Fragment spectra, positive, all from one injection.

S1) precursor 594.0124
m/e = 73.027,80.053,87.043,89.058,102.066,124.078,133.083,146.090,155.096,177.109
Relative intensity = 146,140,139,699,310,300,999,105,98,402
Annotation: By mass alone: 89.058 C4H9O2+, 87.043 C4H7O2+, 73.027 C3H5O2+. Retention 5.0 min.

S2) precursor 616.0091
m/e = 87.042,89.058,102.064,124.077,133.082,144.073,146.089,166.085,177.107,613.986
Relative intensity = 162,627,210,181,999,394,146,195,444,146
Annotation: By mass alone: 124.077 C7H10NO+, 89.058 C4H9O2+, 87.042 C4H7O2+. Retention 5.0 min.

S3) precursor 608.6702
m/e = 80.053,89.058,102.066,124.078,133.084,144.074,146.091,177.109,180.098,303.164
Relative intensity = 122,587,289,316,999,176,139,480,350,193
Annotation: By mass alone: 144.074 C5H10N3O2+, 89.058 C4H9O2+. Retention 5.0 min.

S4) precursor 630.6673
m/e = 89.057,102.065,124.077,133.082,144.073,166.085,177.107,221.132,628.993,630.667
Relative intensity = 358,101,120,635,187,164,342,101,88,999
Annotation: By mass alone: 89.057 C4H9O2+. Retention 5.0 min.

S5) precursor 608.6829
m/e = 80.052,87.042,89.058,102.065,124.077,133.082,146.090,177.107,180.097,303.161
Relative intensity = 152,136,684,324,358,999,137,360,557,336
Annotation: By mass alone: 89.058 C4H9O2+, 87.042 C4H7O2+. Retention 5.0 min.

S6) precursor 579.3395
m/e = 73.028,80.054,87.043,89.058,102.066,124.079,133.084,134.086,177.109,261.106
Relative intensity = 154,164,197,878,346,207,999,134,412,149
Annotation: By mass alone: 89.058 C4H9O2+, 87.043 C4H7O2+, 73.028 C3H5O2+. Retention 5.0 min.

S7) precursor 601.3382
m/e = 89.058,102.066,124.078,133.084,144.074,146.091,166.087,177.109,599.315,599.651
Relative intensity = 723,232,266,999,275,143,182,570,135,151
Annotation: By mass alone: 89.058 C4H9O2+. Retention 5.0 min.

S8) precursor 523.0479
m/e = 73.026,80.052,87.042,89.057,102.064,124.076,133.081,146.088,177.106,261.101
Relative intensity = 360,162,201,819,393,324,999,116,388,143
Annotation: By mass alone: 102.064 C3H8N3O+, 73.026 C3H5O2+. Retention 5.1 min.

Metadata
Species: Homo sapiens
Mass spectrometer: maXis
Extract: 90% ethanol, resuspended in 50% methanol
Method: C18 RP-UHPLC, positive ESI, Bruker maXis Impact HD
Material: feces (swab extract)
Project: feeding study
